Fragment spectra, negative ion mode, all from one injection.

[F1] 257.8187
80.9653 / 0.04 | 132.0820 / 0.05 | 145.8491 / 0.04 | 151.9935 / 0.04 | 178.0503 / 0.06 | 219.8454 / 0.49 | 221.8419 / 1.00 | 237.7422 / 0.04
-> Likely inorganic or metal-containing ion. A better scan would help confirm this. Elutes at 176 s. Energy setting: 30.

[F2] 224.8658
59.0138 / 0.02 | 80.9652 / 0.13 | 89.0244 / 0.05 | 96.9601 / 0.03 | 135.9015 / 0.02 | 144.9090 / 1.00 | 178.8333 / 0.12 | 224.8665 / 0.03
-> Likely inorganic or metal-containing ion. Elutes at 177 s. Energy setting: 30.

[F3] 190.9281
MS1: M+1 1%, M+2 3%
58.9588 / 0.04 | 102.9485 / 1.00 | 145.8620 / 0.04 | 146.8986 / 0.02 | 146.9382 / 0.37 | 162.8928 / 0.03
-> Likely inorganic or metal-containing ion. Elutes at 177 s. Energy setting: 30.

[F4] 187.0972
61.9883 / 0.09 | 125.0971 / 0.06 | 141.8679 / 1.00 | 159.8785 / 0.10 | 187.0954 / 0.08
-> Likely inorganic or metal-containing ion. The spectrum may be mixed. Elutes at 177 s. Energy setting: 30.

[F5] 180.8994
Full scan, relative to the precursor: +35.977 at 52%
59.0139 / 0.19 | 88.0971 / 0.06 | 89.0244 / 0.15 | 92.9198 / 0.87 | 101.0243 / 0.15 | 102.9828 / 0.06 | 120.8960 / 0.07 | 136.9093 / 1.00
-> Likely inorganic or metal-containing ion. A better scan would help confirm this. Elutes at 177 s. Energy setting: 30.

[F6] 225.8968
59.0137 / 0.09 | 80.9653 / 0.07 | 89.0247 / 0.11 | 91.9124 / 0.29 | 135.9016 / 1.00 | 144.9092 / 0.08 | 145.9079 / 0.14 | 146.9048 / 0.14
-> Likely inorganic or metal-containing ion. Elutes at 177 s. Energy setting: 30.

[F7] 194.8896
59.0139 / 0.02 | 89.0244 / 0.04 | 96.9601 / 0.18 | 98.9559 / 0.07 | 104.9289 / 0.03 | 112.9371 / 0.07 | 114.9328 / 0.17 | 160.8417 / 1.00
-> Likely inorganic or metal-containing ion. Elutes at 177 s. Energy setting: 30.

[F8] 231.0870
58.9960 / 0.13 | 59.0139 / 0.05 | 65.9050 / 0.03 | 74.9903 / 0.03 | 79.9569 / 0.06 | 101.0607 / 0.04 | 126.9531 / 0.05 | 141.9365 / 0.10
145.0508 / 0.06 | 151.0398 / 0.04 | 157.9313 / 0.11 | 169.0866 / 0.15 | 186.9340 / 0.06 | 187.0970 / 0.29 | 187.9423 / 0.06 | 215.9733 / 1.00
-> The ion is C10H15O6-. A better scan would help confirm this. The spectrum may be mixed. Elutes at 177 s. Energy setting: 30.

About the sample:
Organism or sample type: Mus musculus
Acquired on: Thermo Orbitrap Exploris 120
Preparation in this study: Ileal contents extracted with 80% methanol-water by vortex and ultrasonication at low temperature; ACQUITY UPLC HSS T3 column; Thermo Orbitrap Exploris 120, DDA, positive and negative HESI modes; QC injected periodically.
Material: ileal contents
Time: 8 weeks
Treatment: sodium fluoride (gavage)
Strain: C57BL/6J
Dose: 12 mg/kg
Extract: 80% methanol-water
Dataset: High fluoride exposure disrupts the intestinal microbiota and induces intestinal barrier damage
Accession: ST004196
